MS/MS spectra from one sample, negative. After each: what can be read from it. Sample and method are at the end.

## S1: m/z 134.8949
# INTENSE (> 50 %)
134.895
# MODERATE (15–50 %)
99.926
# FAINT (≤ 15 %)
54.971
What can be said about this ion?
Likely inorganic or metal-containing ion. This scan alone may not settle the call. (p = 0.78) The spectrum may be mixed. Observed at 7.1 min. CE 77.

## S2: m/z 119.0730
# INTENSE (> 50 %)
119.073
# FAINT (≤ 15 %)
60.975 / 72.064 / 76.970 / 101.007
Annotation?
Likely inorganic or metal-containing ion. (p = 0.80). Observed at 7.1 min. CE 77.

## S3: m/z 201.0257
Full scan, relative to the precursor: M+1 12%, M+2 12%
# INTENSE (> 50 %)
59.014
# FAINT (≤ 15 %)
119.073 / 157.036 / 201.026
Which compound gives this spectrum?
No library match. Tentative formulas, best first: C5H13O4S2- (52% of fragment height). Observed at 7.1 min. CE 77.

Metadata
Organism or sample type: Escherichia coli
Acquired on: Thermo Orbitrap Exploris 240
Sample: time: 2 h; material: bacterial cell pellet; treatment: untreated growth control; strain: clinical isolate
Study: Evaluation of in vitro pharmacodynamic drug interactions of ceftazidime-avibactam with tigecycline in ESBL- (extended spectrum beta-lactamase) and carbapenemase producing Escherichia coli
